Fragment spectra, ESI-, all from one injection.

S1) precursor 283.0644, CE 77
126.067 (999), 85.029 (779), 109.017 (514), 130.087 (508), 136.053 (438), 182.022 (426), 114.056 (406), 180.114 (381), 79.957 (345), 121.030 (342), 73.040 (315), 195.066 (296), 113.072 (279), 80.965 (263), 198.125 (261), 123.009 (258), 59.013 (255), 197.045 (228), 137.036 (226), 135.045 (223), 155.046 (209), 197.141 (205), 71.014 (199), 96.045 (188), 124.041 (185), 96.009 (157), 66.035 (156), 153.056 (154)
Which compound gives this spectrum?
Small ions: 155.046 C6H7N2O3-, 153.056 C8H9O3-, 126.067 C5H8N3O-, 96.009 C4H2NO2-, 85.029 C4H5O2-, 73.040 C2H5N2O-, 71.014 C3H3O2-, 66.035 C4H4N-, 59.013 C2H3O2-. Formula: undetermined. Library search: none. The spectrum may be mixed. Observed at 8.4 min.

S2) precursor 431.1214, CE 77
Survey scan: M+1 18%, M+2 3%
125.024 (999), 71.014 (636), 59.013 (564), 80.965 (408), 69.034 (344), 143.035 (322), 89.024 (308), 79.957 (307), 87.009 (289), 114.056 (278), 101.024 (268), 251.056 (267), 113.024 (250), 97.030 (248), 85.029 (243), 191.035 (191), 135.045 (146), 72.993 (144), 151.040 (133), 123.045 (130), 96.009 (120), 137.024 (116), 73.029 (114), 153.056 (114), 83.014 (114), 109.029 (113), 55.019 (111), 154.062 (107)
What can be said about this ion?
Small ions: 154.062 C6H8N3O2-, 153.056 C8H9O3-, 143.035 C6H7O4-, 125.024 C6H5O3-, 123.045 C7H7O2-, 114.056 C5H8NO2-, 113.024 C5H5O3-, 109.029 C6H5O2-, 101.024 C4H5O3-, 97.030 C5H5O2-, 96.009 C4H2NO2-, 89.024 C3H5O3-, 87.009 C3H3O3-, 85.029 C4H5O2-, 83.014 C4H3O2-, 73.029 C3H5O2-, 72.993 C2HO3-, 71.014 C3H3O2-, 69.034 C4H5O-, 59.013 C2H3O2-, 55.019 C3H3O-. Often a marker: 113.024 (hexuronic acid or hexose fragment), 89.024 (lactate); isomers are possible. Formula candidates: C15H27O12S- (score 0.49, explains 95%). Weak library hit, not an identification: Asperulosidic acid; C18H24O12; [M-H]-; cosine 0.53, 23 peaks. Observed at 8.5 min.

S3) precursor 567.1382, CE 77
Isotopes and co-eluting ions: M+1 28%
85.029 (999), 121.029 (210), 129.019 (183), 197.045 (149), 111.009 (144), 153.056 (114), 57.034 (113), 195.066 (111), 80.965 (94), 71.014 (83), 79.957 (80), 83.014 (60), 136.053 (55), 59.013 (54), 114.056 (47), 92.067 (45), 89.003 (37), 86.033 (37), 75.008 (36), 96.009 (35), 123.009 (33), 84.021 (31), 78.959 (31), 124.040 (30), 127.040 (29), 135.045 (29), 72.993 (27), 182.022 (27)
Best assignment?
Small ions: 153.056 C8H9O3-, 129.019 C5H5O4-, 111.009 C5H3O3-, 85.029 C4H5O2-, 83.014 C4H3O2-, 71.014 C3H3O2-, 59.013 C2H3O2-, 57.034 C3H5O-. Formula: undetermined. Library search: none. Observed at 8.6 min.

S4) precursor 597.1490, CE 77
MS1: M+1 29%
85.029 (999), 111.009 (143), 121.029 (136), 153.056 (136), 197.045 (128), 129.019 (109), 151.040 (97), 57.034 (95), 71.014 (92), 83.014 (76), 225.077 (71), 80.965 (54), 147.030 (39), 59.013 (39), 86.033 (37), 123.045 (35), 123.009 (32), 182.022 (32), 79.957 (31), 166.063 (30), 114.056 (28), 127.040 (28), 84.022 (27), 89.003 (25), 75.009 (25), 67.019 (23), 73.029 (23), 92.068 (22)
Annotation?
Small ions: 153.056 C8H9O3-, 129.019 C5H5O4-, 111.009 C5H3O3-, 85.029 C4H5O2-, 83.014 C4H3O2-, 71.014 C3H3O2-, 57.034 C3H5O-. Formula: undetermined. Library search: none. Observed at 8.6 min.

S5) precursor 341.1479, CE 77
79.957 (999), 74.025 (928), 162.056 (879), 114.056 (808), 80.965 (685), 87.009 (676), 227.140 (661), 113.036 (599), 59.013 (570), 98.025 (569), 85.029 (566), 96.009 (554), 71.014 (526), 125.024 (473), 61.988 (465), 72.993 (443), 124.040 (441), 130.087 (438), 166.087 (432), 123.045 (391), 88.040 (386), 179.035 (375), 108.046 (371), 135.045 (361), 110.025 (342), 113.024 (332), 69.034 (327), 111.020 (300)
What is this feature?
Small ions: 166.087 C9H12NO2-, 130.087 C6H12NO2-, 125.024 C6H5O3-, 124.040 C6H6NO2-, 123.045 C7H7O2-, 114.056 C5H8NO2-, 113.036 C4H5N2O2-, 113.024 C5H5O3-, 111.020 C4H3N2O2-, 110.025 C5H4NO2-, 108.046 C6H6NO-, 98.025 C4H4NO2-, 96.009 C4H2NO2-, 88.040 C3H6NO2-, 87.009 C3H3O3-, 85.029 C4H5O2-, 74.025 C2H4NO2-, 72.993 C2HO3-, 71.014 C3H3O2-, 69.034 C4H5O-, 59.013 C2H3O2-. Often a marker: 113.024 (hexuronic acid or hexose fragment), 74.025 (glycinate); isomers are possible. Formula: undetermined. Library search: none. The spectrum may be mixed. Observed at 8.4 min.

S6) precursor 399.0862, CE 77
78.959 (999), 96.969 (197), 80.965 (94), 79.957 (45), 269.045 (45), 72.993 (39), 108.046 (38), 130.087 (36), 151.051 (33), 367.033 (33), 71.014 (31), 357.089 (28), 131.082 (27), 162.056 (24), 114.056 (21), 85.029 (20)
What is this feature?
Formula candidates: C18H16N4O5P- (score 0.10, explains 81%). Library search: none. The spectrum may be mixed. Observed at 8.5 min.

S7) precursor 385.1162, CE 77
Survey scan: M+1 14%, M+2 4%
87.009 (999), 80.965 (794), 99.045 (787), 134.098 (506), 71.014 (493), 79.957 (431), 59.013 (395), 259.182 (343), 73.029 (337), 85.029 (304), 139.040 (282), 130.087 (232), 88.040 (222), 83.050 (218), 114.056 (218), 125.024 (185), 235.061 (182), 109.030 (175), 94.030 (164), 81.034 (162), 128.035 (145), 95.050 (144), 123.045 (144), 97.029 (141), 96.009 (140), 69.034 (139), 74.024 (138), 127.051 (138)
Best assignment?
Small ions: 139.040 C7H7O3-, 134.098 C9H12N-, 130.087 C6H12NO2-, 128.035 C5H6NO3-, 127.051 C5H7N2O2-, 125.024 C6H5O3-, 123.045 C7H7O2-, 114.056 C5H8NO2-, 109.030 C6H5O2-, 99.045 C5H7O2-, 97.029 C5H5O2-, 96.009 C4H2NO2-, 95.050 C6H7O-, 94.030 C5H4NO-, 88.040 C3H6NO2-, 87.009 C3H3O3-, 85.029 C4H5O2-, 83.050 C5H7O-, 81.034 C5H5O-, 74.024 C2H4NO2-, 73.029 C3H5O2-, 71.014 C3H3O2-, 69.034 C4H5O-, 59.013 C2H3O2-. Formula: undetermined. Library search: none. Observed at 8.5 min.

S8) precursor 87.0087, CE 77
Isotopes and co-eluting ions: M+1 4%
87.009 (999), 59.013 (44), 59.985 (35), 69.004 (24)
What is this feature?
C3H3O3-; most likely C3H4O3 as [M-H]-. No structure assigned. Observed at 8.6 min.
Peak assignments: 59.013 C2H3O2- loss of CO; 87.009 C3H3O3- precursor
Candidates for C3H4O3 [M-H]-, with the chance of each: 0.22 Pyruvic acid, CC(=O)C(=O)O; 0.06 3-hydroxy-3-methyloxiran-2-one, CC1(O)OC1=O; 0.72 none of these

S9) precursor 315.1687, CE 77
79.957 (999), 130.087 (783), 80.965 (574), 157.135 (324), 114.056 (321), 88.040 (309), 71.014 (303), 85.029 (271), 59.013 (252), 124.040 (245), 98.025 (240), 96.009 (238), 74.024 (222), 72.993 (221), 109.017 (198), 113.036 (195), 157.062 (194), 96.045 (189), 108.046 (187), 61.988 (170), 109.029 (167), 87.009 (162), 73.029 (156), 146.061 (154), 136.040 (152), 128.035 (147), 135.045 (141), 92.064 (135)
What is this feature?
Small ions: 157.135 C8H17N2O-, 157.062 C6H9N2O3-, 130.087 C6H12NO2-, 128.035 C5H6NO3-, 124.040 C6H6NO2-, 114.056 C5H8NO2-, 113.036 C4H5N2O2-, 109.029 C6H5O2-, 108.046 C6H6NO-, 98.025 C4H4NO2-, 96.045 C5H6NO-, 96.009 C4H2NO2-, 88.040 C3H6NO2-, 87.009 C3H3O3-, 85.029 C4H5O2-, 74.024 C2H4NO2-, 73.029 C3H5O2-, 72.993 C2HO3-, 71.014 C3H3O2-, 59.013 C2H3O2-. Often a marker: 74.024 (glycinate); isomers are possible. Formula: undetermined. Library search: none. The spectrum may be mixed. Observed at 8.5 min.

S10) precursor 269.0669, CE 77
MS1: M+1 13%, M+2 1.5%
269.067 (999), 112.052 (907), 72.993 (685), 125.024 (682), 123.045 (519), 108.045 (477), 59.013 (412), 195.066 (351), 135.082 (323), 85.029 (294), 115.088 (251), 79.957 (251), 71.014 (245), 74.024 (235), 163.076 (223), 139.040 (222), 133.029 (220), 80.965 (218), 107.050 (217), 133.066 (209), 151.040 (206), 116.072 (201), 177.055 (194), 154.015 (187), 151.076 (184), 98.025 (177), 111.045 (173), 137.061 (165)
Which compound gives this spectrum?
The ion is C12H13O7-. This ion alone may not settle the call. Observed at 8.6 min.
Peak assignments: 59.013 C2H3O2-; 71.014 C3H3O2-; 72.993 C2HO3-; 85.029 C4H5O2-; 107.050 C7H7O-; 111.045 C6H7O2-; 123.045 C7H7O2-; 125.024 C6H5O3-; 133.029 C8H5O2-; 133.066 C9H9O-; 135.082 C9H11O-; 137.061 C8H9O2-; 139.040 C7H7O3-; 151.040 C8H7O3-; 151.076 C9H11O2-; 163.076 C10H11O2-; 177.055 C10H9O3- loss of C2H4O4; 195.066 C10H11O4- loss of C2H2O3; 269.067 C12H13O7- precursor

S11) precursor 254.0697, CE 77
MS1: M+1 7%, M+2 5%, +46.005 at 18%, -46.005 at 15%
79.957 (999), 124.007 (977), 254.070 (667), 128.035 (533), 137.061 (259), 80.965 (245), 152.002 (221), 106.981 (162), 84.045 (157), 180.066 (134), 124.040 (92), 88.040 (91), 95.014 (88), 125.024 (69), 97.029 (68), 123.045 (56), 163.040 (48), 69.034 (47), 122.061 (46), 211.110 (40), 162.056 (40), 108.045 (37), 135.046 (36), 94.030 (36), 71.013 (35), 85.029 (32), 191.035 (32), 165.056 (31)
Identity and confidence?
Formula candidates: C8H16NO6S- (score 0.77, explains 88%). Assuming C8H16NO6S-: assigned ions: 152.002 C3H6NO4S-, 137.061 C8H9O2-, 128.035 C5H6NO3-, 125.024 C6H5O3-, 124.040 C6H6NO2-, 124.007 C2H6NO3S-, 123.045 C7H7O2-, 122.061 C7H8NO-, 106.981 C2H3O3S-, 97.029 C5H5O2-, 95.014 C5H3O2-, 88.040 C3H6NO2-, 84.045 C4H6NO-, 80.965 HO3S-, 69.034 C4H5O-. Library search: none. Observed at 8.5 min.

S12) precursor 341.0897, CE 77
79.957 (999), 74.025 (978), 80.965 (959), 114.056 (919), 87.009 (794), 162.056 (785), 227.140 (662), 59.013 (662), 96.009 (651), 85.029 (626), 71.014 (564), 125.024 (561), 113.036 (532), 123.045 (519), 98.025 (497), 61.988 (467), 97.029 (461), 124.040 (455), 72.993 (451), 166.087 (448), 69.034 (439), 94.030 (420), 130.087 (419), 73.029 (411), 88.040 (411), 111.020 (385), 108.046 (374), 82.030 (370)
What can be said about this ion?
Small ions: 130.087 C6H12NO2-, 125.024 C6H5O3-, 124.040 C6H6NO2-, 123.045 C7H7O2-, 114.056 C5H8NO2-, 113.036 C4H5N2O2-, 111.020 C4H3N2O2-, 108.046 C6H6NO-, 98.025 C4H4NO2-, 97.029 C5H5O2-, 96.009 C4H2NO2-, 94.030 C5H4NO-, 88.040 C3H6NO2-, 87.009 C3H3O3-, 85.029 C4H5O2-, 82.030 C4H4NO-, 74.025 C2H4NO2-, 73.029 C3H5O2-, 72.993 C2HO3-, 71.014 C3H3O2-, 69.034 C4H5O-, 59.013 C2H3O2-. Often a marker: 74.025 (glycinate); isomers are possible. Formula: undetermined. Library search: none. The spectrum may be mixed. Observed at 8.5 min.

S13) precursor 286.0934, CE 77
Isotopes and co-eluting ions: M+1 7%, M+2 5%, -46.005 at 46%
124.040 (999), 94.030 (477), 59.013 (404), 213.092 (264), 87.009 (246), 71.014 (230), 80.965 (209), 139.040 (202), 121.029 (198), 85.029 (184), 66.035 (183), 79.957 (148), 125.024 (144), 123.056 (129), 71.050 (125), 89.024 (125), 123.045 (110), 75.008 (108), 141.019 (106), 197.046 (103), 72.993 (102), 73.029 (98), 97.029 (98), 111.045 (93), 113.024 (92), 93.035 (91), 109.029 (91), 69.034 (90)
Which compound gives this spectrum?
Best ion formula, uncertain: C12H16NO7-. Observed at 8.5 min.
Peak assignments: 59.013 C2H3O2-; 66.035 C4H4N-; 69.034 C4H5O-; 71.014 C3H3O2-; 71.050 C4H7O-; 72.993 C2HO3-; 73.029 C3H5O2-; 75.008 C2H3O3-; 85.029 C4H5O2-; 87.009 C3H3O3-; 89.024 C3H5O3-; 93.035 C6H5O-; 94.030 C5H4NO-; 97.029 C5H5O2-; 109.029 C6H5O2-; 111.045 C6H7O2-; 113.024 C5H5O3-; 121.029 C7H5O2-; 123.045 C7H7O2-; 124.040 C6H6NO2-; 125.024 C6H5O3-; 139.040 C7H7O3-; 141.019 C6H5O4-; 197.046 C9H9O5- loss of C3H7NO2

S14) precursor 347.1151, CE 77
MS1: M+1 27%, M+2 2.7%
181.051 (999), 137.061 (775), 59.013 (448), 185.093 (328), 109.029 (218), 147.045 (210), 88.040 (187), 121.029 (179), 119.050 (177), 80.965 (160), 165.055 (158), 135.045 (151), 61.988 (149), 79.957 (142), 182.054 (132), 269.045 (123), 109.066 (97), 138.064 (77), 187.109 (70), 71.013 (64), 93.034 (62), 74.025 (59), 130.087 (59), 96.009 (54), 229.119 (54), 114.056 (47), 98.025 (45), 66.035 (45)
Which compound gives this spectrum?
Likely metal adduct ion. Observed at 8.5 min.

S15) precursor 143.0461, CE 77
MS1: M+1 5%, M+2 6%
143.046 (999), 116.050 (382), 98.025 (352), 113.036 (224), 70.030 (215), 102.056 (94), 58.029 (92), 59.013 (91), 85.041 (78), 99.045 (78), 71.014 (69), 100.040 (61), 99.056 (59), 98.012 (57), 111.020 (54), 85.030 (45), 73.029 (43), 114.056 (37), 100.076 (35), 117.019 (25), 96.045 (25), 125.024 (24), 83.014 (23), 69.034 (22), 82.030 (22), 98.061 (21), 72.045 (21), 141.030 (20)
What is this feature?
C5H7N2O3-; most likely C5H8N2O3 as [M-H]-. No structure assigned. Observed at 8.6 min.
Peak assignments: 58.029 C2H4NO- loss of C3H3NO2; 59.013 C2H3O2- loss of C3H4N2O; 69.034 C4H5O- loss of CH2N2O2; 70.030 C3H4NO- loss of C2H3NO2; 71.014 C3H3O2- loss of C2H4N2O; 72.045 C3H6NO- loss of C2HNO2; 73.029 C3H5O2- loss of C2H2N2O; 82.030 C4H4NO- loss of CH3NO2; 83.014 C4H3O2- loss of CH4N2O; 85.030 C4H5O2- loss of CH2N2O; 85.041 C3H5N2O- loss of C2H2O2; 98.012 C3H2N2O2-•; 98.025 C4H4NO2- loss of CH3NO; 99.056 C4H7N2O- loss of CO2; 100.040 C4H6NO2- loss of HNCO; 111.020 C4H3N2O2- loss of CH4O; 113.036 C4H5N2O2- loss of CH2O; 143.046 C5H7N2O3- precursor

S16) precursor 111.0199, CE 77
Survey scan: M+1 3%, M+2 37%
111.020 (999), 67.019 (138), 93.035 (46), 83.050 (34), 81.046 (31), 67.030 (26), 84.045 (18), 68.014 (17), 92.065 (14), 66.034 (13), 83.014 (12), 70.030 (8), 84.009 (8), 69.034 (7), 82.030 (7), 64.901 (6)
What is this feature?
C4H3N2O2-; most likely C4H4N2O2 as [M-H]-. No structure assigned. Observed at 8.5 min.

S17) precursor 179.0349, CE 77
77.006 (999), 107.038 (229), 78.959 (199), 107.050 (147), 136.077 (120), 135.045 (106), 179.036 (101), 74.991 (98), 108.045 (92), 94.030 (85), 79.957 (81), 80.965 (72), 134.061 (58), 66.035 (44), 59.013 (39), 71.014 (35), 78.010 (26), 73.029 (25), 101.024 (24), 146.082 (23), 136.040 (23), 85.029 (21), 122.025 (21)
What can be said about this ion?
The ion is C9H7O4-. Much of the strong signal is not assigned to this ion. The spectrum may be mixed. Observed at 8.5 min.

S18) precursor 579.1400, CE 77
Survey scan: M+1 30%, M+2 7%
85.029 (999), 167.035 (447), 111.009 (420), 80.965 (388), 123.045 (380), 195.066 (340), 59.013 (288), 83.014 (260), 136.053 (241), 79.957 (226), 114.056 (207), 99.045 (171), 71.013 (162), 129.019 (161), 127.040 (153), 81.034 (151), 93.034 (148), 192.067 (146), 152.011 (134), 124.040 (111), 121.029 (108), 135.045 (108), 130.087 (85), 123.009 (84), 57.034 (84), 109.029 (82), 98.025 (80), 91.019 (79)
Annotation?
Small ions: 130.087 C6H12NO2-, 129.019 C5H5O4-, 127.040 C6H7O3-, 124.040 C6H6NO2-, 123.045 C7H7O2-, 114.056 C5H8NO2-, 111.009 C5H3O3-, 109.029 C6H5O2-, 99.045 C5H7O2-, 98.025 C4H4NO2-, 93.034 C6H5O-, 85.029 C4H5O2-, 83.014 C4H3O2-, 81.034 C5H5O-, 71.013 C3H3O2-, 59.013 C2H3O2-, 57.034 C3H5O-. Formula: undetermined. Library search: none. Observed at 8.6 min.

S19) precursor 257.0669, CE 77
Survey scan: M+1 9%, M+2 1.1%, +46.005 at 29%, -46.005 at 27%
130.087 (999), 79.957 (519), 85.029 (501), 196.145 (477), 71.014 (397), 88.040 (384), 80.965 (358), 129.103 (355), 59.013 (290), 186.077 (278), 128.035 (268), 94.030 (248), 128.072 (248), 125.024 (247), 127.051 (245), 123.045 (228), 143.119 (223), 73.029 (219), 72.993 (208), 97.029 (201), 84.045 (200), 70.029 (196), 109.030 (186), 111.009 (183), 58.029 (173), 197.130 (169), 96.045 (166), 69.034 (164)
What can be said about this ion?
Neutral losses: C5H8O4 to 125.024, C6H10O4 to 111.009. Small ions: 128.035 C5H6NO3-, 127.051 C5H7N2O2-, 125.024 C6H5O3-, 123.045 C7H7O2-, 111.009 C5H3O3-, 109.030 C6H5O2-, 97.029 C5H5O2-, 96.045 C5H6NO-, 94.030 C5H4NO-, 88.040 C3H6NO2-, 85.029 C4H5O2-, 84.045 C4H6NO-, 73.029 C3H5O2-, 72.993 C2HO3-, 71.014 C3H3O2-, 70.029 C3H4NO-, 69.034 C4H5O-, 59.013 C2H3O2-, 58.029 C2H4NO-. Formula: undetermined. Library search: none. Observed at 8.5 min.

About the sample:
Species named by the depositors: Mus musculus
Acquired on: Thermo Q Exactive Orbitrap
Study design: Germ-free NOD mice were colonized with stool microbiota from human trial participants who did or did not respond to short-chain fatty acid biotherapy. Stool metabolomes of the pups were compared between mice receiving responder and non-responder microbiota.
This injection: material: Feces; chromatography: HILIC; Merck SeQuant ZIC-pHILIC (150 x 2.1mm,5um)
Data set: Human to mouse microbiota transfer model demonstrates disease-modifying effects of the short-chain fatty acid biotherapy modified microbiota
